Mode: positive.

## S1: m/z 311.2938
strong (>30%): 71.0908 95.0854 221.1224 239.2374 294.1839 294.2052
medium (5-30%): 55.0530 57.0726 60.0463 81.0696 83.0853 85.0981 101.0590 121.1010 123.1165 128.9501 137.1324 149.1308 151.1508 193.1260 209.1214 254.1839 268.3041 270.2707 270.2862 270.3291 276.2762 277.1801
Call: Ion formula C20H39O2+; adduct and structure open. A better scan would help confirm this. RT 3.9 min.

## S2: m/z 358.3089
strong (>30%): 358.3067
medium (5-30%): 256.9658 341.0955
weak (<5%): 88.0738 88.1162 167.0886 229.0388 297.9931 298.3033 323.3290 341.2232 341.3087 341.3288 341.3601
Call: Ion formula C22H41NNaO+; adduct and structure open. Another ion of the same compound would help confirm this. RT 3.9 min.

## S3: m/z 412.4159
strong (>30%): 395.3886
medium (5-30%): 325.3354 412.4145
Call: Ion C26H54NO2+, likely [M+NH4]+ of C26H50O2; structure open. RT 3.8 min.
Annotated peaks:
  395.3886 C26H51O2+ loss of NH3
  412.4145 C26H54NO2+ precursor

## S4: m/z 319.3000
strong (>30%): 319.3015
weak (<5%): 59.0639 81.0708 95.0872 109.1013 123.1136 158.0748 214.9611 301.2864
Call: Best ion formula, uncertain: C22H39O+. RT 3.9 min.

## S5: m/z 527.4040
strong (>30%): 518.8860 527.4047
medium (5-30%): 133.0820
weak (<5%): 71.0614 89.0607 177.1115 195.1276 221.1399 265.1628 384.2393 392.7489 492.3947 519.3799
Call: Low-mass fragments fit 89.0607 C4H9O2+, 71.0614 C3H7N2+. RT 3.8 min.

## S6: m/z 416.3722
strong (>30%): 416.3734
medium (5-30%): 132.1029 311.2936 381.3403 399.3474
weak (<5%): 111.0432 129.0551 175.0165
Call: Best ion formula, uncertain: C24H50NO4+. RT 3.9 min.
Annotated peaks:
  111.0432 C6H7O2+
  129.0551 C6H9O3+
  311.2936 C20H39O2+ loss of C4H11NO2
  399.3474 C24H47O4+ loss of NH3
  416.3734 C24H50NO4+ precursor

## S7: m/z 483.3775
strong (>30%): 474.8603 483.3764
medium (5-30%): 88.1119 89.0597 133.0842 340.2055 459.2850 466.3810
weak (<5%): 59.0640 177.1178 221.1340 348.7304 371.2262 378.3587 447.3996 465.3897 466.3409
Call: Low-mass fragments fit 89.0597 C4H9O2+, 88.1119 C5H14N+. RT 3.9 min.

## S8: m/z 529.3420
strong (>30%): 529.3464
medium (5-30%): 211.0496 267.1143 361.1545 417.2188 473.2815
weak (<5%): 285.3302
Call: Best ion formula, uncertain: C32H50O4P+. RT 4.1 min.
Annotated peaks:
  267.1143 C14H20O3P+
  361.1545 C20H26O4P+ loss of C12H24
  417.2188 C24H34O4P+ loss of C8H16
  473.2815 C28H42O4P+ loss of C4H8
  529.3464 C32H50O4P+ precursor

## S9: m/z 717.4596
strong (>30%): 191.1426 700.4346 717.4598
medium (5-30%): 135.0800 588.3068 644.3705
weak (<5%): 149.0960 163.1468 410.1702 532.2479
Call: Tentatively Antioxidant TH-1790, Cc1cc(C(C)(C)C)c(O)c(C)c1Cn1c(=O)n(Cc2c(C)cc(C(C)(C)C)c(O)c2C)c(=O)n(Cc2c(C)cc(C(C)(C)C)c(O)c2C)c1=O (C42H57N3O6, [M+NH4]+). RT 3.8 min.
Chance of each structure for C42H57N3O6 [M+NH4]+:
  Antioxidant TH-1790, Cc1cc(C(C)(C)C)c(O)c(C)c1Cn1c(=O)n(Cc2c(C)cc(C(C)(C)C)c(O)c2C)c(=O)n(Cc2c(C)cc(C(C)(C)C)c(O)c2C)c1=O, p=65%
  none of these, p=35%
Annotated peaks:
  135.0800 C9H11O+
  149.0960 C10H13O+
  163.1468 C12H19+
  191.1426 C13H19O+
  410.1702 C22H24N3O5+
  588.3068 C34H42N3O6+ loss of C8H19N
  644.3705 C38H50N3O6+ loss of C4H11N
  700.4346 C42H58N3O6+ loss of NH3
  717.4598 C42H61N4O6+ precursor

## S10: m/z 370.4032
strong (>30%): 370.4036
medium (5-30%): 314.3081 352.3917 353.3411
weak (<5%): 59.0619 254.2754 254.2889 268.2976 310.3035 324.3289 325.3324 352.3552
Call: Ion C24H52NO+, likely [M+H]+ of C24H51NO; structure open. RT 3.8 min.

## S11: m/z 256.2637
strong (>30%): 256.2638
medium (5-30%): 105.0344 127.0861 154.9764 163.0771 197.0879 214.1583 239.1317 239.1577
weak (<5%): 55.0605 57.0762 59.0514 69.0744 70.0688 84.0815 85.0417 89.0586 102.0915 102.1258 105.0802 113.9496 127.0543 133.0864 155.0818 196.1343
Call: Low-mass fragments fit 102.0915 C5H12NO+, 84.0815 C5H10N+. RT 3.8 min.

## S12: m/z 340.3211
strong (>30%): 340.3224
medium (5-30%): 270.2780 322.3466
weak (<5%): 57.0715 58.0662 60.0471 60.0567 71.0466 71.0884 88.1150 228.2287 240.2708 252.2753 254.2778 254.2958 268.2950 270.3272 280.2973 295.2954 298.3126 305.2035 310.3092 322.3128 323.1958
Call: Best ion formula, uncertain: C21H42NO2+. RT 3.9 min.

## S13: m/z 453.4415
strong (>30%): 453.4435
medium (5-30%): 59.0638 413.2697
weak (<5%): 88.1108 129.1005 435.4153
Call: Ion formula C28H57N2O2+; adduct and structure open. Another ion of the same compound would help confirm this. RT 3.8 min.

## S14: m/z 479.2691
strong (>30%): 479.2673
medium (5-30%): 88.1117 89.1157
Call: Best ion formula, uncertain: C28H41NaO3P+. Another ion of the same compound would help confirm this. RT 3.8 min.

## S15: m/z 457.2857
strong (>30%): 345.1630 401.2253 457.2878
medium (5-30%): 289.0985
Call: Ion C28H42O3P+, likely [M+H]+ of C28H41O3P; structure open. RT 3.8 min.
Chance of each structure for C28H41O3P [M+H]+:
  CC(C)(C)c1cc(C(C)(C)C)c2op(O)oc3c(C(C)(C)C)cc(C(C)(C)C)cc3c2c1, p=27%
  none of these, p=73%
Annotated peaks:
  289.0985 C16H18O3P+ loss of C12H24
  345.1630 C20H26O3P+ loss of C8H16
  401.2253 C24H34O3P+ loss of C4H8
  457.2878 C28H42O3P+ precursor

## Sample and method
Organism: Mus musculus
Strain: C57BL/6
Time: 24 weeks of age
Material: sciatic nerve
Treatment: high-fat diet, diet reversed to control
Project: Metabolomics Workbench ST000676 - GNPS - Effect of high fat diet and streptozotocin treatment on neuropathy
